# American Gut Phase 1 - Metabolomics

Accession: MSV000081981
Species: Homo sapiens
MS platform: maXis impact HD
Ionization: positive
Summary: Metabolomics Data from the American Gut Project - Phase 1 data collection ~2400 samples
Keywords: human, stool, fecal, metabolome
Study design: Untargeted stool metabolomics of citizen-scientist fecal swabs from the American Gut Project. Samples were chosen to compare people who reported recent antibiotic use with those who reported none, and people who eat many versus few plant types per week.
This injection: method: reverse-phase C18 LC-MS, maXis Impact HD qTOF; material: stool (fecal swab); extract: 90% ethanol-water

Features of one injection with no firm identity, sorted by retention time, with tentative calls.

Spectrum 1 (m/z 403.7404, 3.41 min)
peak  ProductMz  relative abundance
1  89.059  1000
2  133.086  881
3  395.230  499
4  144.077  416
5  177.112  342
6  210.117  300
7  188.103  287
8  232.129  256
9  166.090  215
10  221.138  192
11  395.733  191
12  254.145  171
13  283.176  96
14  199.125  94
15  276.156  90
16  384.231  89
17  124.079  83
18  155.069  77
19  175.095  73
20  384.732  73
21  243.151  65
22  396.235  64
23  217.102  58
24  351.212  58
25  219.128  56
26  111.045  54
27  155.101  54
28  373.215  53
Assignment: Fragments with one fitting formula: 111.045 C6H7O2+, 89.059 C4H9O2+. Formula: undetermined. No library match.

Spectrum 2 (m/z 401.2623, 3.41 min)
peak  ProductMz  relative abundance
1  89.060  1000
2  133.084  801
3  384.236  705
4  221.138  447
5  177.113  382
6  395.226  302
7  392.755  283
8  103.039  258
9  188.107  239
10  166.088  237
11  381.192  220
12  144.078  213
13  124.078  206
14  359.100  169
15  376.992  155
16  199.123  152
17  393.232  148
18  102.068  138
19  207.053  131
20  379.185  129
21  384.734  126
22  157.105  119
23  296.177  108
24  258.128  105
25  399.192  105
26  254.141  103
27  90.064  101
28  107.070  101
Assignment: Precursor loses NH3 to 384.236. Fragments with one fitting formula: 107.070 C4H11O3+, 103.039 C4H7O3+, 89.060 C4H9O2+. Formula: undetermined. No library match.

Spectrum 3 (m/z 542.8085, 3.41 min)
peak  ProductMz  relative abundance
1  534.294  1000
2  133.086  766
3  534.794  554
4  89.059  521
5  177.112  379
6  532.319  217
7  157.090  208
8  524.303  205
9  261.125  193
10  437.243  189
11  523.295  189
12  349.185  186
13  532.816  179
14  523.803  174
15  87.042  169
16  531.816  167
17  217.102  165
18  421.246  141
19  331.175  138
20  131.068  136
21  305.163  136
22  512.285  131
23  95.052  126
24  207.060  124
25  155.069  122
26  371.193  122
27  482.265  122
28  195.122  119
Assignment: Fragments with one fitting formula: 133.086 C6H13O3+, 89.059 C4H9O2+. Formula: undetermined. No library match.

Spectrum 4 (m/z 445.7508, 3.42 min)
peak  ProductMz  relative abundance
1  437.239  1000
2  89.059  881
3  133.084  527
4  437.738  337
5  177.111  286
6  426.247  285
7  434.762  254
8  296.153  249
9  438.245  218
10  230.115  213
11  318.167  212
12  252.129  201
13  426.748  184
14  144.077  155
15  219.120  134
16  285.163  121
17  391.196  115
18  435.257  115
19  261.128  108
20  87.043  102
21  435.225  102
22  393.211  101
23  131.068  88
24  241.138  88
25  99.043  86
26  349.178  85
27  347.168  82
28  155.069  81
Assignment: Fragments with one fitting formula: 89.059 C4H9O2+, 87.043 C4H7O2+. Formula: undetermined. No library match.

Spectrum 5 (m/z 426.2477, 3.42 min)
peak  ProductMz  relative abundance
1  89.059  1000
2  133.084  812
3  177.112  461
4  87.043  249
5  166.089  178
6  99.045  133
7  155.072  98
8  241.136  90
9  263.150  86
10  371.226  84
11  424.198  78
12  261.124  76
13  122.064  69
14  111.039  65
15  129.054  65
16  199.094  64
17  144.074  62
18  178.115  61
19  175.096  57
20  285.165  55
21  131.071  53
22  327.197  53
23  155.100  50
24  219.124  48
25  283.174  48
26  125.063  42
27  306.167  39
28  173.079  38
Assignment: Fragments with one fitting formula: 131.071 C6H11O3+, 89.059 C4H9O2+. Formula: undetermined. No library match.

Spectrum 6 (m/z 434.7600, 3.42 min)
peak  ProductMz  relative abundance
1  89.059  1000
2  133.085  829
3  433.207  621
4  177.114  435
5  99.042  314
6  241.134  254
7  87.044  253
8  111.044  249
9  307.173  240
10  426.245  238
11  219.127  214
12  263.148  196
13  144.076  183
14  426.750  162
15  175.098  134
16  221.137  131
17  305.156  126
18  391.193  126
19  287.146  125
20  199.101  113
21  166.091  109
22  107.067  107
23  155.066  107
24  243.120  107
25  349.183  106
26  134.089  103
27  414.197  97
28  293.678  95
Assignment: Fragments with one fitting formula: 111.044 C6H7O2+, 89.059 C4H9O2+, 87.044 C4H7O2+. Formula: undetermined. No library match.

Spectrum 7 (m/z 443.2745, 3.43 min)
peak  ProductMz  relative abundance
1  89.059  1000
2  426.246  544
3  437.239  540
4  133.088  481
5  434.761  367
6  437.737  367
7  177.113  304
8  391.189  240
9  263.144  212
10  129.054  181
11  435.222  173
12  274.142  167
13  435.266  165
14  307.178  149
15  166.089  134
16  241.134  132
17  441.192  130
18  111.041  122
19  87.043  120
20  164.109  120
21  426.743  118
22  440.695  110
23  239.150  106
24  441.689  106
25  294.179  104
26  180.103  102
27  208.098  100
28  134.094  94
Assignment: Precursor loses NH3 to 426.246. Fragments with one fitting formula: 89.059 C4H9O2+, 87.043 C4H7O2+. Formula: undetermined. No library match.

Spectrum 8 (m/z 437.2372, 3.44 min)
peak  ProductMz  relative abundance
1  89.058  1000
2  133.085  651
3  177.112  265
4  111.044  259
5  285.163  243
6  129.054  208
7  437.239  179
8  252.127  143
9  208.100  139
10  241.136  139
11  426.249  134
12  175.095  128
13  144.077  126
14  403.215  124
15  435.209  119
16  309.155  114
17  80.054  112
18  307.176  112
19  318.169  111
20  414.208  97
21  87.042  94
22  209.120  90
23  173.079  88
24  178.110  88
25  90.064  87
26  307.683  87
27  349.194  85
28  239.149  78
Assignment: Ion formula probably C18H38NaO10+.

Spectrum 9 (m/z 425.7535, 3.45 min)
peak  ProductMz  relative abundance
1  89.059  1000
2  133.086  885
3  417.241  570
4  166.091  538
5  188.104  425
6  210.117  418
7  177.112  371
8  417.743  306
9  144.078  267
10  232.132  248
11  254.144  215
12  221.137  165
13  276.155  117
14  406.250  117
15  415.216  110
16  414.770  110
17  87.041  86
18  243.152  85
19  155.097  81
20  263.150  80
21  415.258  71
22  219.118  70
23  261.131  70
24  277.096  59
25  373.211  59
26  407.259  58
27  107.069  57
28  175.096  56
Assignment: Fragments with one fitting formula: 107.069 C4H11O3+, 89.059 C4H9O2+. Formula: undetermined. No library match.

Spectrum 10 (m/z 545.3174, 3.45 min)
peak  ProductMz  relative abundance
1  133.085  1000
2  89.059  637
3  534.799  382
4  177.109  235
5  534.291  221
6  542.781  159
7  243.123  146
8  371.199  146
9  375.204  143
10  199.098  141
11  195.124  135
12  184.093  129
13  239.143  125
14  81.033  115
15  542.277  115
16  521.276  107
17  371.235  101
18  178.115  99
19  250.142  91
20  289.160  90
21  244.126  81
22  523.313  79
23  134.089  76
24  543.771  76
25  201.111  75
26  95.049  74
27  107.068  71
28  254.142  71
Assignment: Ion formula probably C24H49O13+. A better scan would help confirm this.

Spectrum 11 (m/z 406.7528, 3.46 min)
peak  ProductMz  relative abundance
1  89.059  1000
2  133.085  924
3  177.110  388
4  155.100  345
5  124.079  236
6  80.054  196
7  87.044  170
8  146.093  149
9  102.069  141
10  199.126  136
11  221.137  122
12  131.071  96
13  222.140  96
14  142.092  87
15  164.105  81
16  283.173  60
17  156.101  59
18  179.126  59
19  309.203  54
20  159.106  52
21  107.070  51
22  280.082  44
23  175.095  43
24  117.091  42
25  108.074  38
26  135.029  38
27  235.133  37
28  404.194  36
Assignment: Fragments with one fitting formula: 107.070 C4H11O3+, 89.059 C4H9O2+, 87.044 C4H7O2+. Formula: undetermined. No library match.

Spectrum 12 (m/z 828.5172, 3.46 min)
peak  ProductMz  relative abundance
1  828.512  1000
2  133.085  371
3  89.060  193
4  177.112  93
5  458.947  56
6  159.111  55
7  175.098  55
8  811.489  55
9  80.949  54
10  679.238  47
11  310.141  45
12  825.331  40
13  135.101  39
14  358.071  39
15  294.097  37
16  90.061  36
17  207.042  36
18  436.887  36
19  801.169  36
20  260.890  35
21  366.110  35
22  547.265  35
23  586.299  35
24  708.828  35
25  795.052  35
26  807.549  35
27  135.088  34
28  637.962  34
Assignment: Likely OCCOCCOCCOCCOCCOCCOCCOCCOCCOCCOCCOCCOCCOCCOCCOCCOCCOCCO (C36H74O19, [M+NH4]+). (p = 0.71).
Structure candidates for C36H74O19 [M+NH4]+, most likely first: OCCOCCOCCOCCOCCOCCOCCOCCOCCOCCOCCOCCOCCOCCOCCOCCOCCOCCO: 0.71 | not listed: 0.29
Peak assignments: m/z 89.060 C4H9O2+ (*CCOCCO) | m/z 133.085 C6H13O3+ (*CCOCCOCCO) | m/z 135.101 C6H15O3+ (*CCOCCOCCO) | m/z 175.098 C11H13NO+• | m/z 294.097 C14H16NO6+ | m/z 310.141 C16H22O6+• | m/z 811.489 C36H75O19+ (loss of NH3) | m/z 828.512 C36H78NO19+ precursor

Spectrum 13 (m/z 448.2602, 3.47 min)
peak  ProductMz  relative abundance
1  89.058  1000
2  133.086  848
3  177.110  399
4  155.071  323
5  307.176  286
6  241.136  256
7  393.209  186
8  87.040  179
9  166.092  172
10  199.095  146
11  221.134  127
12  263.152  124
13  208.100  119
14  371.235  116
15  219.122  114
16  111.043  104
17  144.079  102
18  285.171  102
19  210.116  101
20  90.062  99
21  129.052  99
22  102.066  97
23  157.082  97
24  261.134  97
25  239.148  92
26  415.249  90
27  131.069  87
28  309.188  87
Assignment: Fragments with one fitting formula: 155.071 C8H11O3+, 133.086 C6H13O3+. Formula: undetermined. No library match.

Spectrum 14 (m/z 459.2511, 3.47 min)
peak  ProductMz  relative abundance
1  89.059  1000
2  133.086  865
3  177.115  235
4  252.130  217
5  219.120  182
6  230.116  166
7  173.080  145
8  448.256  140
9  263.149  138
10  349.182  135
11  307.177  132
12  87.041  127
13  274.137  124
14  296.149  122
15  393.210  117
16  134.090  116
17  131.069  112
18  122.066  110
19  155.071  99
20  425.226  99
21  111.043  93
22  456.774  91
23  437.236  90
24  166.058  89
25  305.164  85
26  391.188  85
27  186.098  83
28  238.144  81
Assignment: Fragments with one fitting formula: 133.086 C6H13O3+, 89.059 C4H9O2+. Formula: undetermined. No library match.

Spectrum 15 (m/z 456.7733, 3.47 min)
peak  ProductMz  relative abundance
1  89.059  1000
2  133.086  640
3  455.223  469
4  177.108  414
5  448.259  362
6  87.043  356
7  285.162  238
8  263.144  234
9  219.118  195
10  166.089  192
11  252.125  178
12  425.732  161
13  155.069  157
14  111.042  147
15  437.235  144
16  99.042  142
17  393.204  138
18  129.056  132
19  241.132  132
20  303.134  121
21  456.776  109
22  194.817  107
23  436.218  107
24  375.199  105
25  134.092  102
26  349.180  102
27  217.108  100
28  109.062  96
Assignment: Precursor loses CH5N to 425.732. Fragments with one fitting formula: 133.086 C6H13O3+, 89.059 C4H9O2+, 87.043 C4H7O2+. Formula: undetermined. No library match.

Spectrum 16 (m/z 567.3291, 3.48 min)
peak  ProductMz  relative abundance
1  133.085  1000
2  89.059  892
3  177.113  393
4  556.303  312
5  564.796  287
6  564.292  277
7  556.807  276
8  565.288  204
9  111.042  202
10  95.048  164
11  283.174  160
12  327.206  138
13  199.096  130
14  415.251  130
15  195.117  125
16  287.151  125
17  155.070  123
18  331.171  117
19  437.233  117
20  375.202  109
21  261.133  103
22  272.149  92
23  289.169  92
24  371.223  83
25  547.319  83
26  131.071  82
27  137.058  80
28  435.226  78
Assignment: Fragments with one fitting formula: 155.070 C8H11O3+, 131.071 C6H11O3+. Formula: undetermined. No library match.

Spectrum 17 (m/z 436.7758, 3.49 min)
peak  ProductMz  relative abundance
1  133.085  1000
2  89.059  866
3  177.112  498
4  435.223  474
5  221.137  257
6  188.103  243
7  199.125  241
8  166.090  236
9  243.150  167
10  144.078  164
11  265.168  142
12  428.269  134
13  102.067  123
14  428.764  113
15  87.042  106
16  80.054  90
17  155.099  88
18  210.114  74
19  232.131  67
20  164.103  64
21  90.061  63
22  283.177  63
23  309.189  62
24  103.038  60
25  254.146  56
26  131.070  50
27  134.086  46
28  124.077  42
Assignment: Fragments with one fitting formula: 103.038 C4H7O3+, 89.059 C4H9O2+. Formula: undetermined. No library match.

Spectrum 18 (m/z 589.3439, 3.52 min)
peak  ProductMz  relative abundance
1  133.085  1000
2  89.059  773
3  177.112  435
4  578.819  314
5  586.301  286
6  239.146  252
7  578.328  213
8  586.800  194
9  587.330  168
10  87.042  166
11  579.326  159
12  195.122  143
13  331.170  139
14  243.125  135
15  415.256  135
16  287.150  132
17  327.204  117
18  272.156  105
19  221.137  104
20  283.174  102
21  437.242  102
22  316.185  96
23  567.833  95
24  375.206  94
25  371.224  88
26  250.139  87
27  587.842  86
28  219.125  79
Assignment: Ion formula probably C26H53O14+. A better scan would help confirm this. (p = 0.77).
Peak assignments: m/z 89.059 C4H9O2+ | m/z 133.085 C6H13O3+ | m/z 195.122 C8H19O5+ | m/z 221.137 C10H21O5+ | m/z 272.156 C21H20+• | m/z 283.174 C12H27O7+

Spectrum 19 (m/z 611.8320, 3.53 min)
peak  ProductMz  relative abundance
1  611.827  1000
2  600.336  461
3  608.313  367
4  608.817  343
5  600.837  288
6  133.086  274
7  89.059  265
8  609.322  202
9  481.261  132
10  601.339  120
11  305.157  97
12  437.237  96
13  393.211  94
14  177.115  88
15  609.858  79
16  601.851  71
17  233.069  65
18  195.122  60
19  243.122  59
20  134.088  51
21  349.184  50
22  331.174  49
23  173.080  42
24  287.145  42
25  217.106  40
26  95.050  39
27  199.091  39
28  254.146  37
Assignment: Fragments with one fitting formula: 95.050 C6H7O+, 89.059 C4H9O2+. Formula: undetermined. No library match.
